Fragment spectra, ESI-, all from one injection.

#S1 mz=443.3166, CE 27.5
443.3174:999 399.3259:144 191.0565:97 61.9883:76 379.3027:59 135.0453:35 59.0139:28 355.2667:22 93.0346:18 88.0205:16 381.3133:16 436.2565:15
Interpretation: Best ion formula, uncertain: C28H43O4-. The call may need more than this one scan.

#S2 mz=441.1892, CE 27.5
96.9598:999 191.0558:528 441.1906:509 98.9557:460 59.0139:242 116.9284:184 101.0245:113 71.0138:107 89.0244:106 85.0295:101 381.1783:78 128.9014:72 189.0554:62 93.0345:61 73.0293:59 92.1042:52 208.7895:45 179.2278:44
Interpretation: Low-mass fragments fit 101.0245 C4H5O3-, 93.0345 C6H5O-, 89.0244 C3H5O3-, 85.0295 C4H5O2-, 73.0293 C3H5O2-, 71.0138 C3H3O2-, 59.0139 C2H3O2-.

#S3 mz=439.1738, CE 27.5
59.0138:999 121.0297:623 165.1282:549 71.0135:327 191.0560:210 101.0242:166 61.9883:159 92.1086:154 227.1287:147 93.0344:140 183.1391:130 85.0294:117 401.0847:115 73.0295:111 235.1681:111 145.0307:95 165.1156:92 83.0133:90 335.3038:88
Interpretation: Low-mass fragments fit 165.1282 C11H17O-, 101.0242 C4H5O3-, 93.0344 C6H5O-, 85.0294 C4H5O2-, 83.0133 C4H3O2-, 73.0295 C3H5O2-, 71.0135 C3H3O2-, 59.0138 C2H3O2-.

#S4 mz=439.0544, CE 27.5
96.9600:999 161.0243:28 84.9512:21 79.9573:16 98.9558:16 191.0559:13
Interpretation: Tentative formulas, best first: C15H19O13S- (84% of fragment height). The first would be C15H20O13S as [M-H]-.

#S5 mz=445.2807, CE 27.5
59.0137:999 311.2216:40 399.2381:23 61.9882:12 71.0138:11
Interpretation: Best ion formula, uncertain: C23H41O8-.
Fragment ions: 311.2216 C18H31O4-; 59.0137 C2H3O2-

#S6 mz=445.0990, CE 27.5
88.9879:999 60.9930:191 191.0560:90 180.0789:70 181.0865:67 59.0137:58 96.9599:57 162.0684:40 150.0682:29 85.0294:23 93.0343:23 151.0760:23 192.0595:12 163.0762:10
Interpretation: Best ion formula, uncertain: C18H21O13-.
Fragment ions: 191.0560 C7H11O6-; 181.0865 C10H13O3-; 88.9879 C2HO4-; 60.9930 CHO3-; 59.0137 C2H3O2-

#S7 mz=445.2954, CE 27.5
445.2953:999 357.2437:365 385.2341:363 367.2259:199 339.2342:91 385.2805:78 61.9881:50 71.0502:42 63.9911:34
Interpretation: The ion is C27H41O5-.

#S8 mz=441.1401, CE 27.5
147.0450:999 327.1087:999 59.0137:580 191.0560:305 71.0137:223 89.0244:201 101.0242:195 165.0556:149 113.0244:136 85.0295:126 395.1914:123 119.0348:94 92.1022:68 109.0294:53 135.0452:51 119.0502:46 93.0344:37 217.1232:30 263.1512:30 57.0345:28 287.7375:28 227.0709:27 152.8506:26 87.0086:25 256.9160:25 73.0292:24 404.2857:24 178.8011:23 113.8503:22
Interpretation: Ion C20H25O11-, likely [M-H]- of C20H26O11; structure open.
Fragment ions: 327.1087 C15H19O8-; 191.0560 C7H11O6-; 165.0556 C9H9O3-; 147.0450 C9H7O2-; 135.0452 C8H7O2-; 119.0502 C8H7O-; 119.0348 C4H7O4-; 113.0244 C5H5O3-; 109.0294 C6H5O2-; 101.0242 C4H5O3-; 89.0244 C3H5O3-; 85.0295 C4H5O2-; 71.0137 C3H3O2-; 59.0137 C2H3O2-

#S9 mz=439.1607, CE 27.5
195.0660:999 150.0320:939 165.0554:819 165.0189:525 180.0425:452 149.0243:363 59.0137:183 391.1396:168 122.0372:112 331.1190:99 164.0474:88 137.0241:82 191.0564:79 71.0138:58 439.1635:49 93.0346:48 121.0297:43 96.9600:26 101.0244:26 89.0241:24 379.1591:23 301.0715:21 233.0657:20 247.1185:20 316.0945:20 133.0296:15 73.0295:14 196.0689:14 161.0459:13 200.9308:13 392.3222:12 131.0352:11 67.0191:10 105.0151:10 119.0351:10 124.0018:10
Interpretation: Tentatively COc1cc(C(O)C(CO)Oc2c(OC)cc(C(O)C(O)CO)cc2OC)ccc1O (C21H28O10, [M-H]-).
Fragment ions: 439.1635 C21H27O10- precursor; 391.1396 C20H23O8-; 331.1190 C18H19O6-; 195.0660 C10H11O4-; 191.0564 C7H11O6-; 180.0425 C9H8O4-•; 165.0554 C9H9O3-; 165.0189 C8H5O4-; 150.0320 C8H6O3-•; 149.0243 C8H5O3-; 137.0241 C7H5O3-; 122.0372 C7H6O2-•; 121.0297 C7H5O2-; 93.0346 C6H5O-; 71.0138 C3H3O2-; 59.0137 C2H3O2-
Possible structures for C21H28O10 [M-H]- (probability): COc1cc(C(O)C(CO)Oc2c(OC)cc(C(O)C(O)CO)cc2OC)ccc1O, p=64%; not listed, p=36%

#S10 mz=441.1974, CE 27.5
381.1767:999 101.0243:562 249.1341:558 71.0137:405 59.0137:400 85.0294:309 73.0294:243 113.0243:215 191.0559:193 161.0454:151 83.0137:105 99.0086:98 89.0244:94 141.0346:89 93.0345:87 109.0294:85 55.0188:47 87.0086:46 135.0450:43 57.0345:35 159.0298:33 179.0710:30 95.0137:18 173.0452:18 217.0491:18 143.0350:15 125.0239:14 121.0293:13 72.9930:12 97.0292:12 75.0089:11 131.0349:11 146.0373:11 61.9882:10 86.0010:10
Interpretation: Ion C18H33O12-, likely [M+CH3COO]- of C16H30O10; structure open.
Fragment ions: 381.1767 C16H29O10-; 249.1341 C11H21O6-; 191.0559 C7H11O6-; 161.0454 C6H9O5-; 135.0450 C8H7O2-; 113.0243 C5H5O3-; 109.0294 C6H5O2-; 101.0243 C4H5O3-; 99.0086 C4H3O3-; 93.0345 C6H5O-; 89.0244 C3H5O3-; 87.0086 C3H3O3-; 85.0294 C4H5O2-; 83.0137 C4H3O2-; 73.0294 C3H5O2-; 71.0137 C3H3O2-; 59.0137 C2H3O2-; 55.0188 C3H3O-
Possible structures for C16H30O10 [M+CH3COO]- (probability): CC(C)COC1OC(COC2OC(C)C(O)C(O)C2O)C(O)C(O)C1O (in silico), p=9%; CC1OC(OCC2OC(OC(C)(C)C)C(O)C(O)C2O)C(O)C(O)C1O, p=3%; CCC(C)OC1OC(COC2OC(C)C(O)C(O)C2O)C(O)C(O)C1O (in silico), p=3%; not listed, p=85%

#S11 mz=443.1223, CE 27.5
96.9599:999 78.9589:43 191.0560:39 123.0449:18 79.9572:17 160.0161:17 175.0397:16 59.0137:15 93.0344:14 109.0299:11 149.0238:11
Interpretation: Tentative formulas, best first: C16H27O12S- (91% of fragment height). The first would be C15H26O10S as [M+HCOO]-.

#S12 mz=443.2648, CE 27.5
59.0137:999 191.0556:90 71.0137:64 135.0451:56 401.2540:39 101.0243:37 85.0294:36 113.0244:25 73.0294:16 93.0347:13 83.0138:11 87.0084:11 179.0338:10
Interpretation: Ion C23H39O8-, likely [M-H]- of C23H40O8; structure open.
Fragment ions: 191.0556 C7H11O6-; 135.0451 C8H7O2-; 71.0137 C3H3O2-; 59.0137 C2H3O2-

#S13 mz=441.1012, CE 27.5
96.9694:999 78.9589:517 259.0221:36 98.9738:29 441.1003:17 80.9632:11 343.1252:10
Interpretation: Tentative formulas, best first: C12H26O15P- (88% of fragment height).

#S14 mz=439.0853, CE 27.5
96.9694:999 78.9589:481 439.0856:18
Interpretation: Best ion formula, uncertain: C12H24O15P-.
Fragment ions: 439.0856 C12H24O15P- precursor; 96.9694 H2O4P-; 78.9589 O3P-

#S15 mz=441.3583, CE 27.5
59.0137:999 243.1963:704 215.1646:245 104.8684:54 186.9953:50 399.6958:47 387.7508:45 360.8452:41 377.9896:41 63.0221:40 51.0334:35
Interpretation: Best ion formula, uncertain: C26H49O5-.
Fragment ions: 243.1963 C14H27O3-; 215.1646 C12H23O3-; 59.0137 C2H3O2-

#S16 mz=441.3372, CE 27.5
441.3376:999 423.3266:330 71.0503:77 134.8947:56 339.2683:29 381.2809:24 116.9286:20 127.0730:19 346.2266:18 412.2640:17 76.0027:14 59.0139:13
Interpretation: Ion C29H45O3-, likely [M-H]- of C29H46O3; structure open.
Fragment ions: 441.3376 C29H45O3- precursor; 423.3266 C29H43O2-; 381.2809 C26H37O2-; 339.2683 C24H35O-; 71.0503 C4H7O-
Possible structures for C29H46O3 [M-H]- (probability): C=C1C(=CC=C2CCCC3(C)C2CCC3C(C)C=CCCCC(C)(C)O)CC(O)CC1O, p=14%; not listed, p=86%

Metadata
Organism listed for the study: Nerium oleander
Instrument: Q Exactive
Study: Reference metabolome of Nerium oleander, several tissues, redundant spectra removed
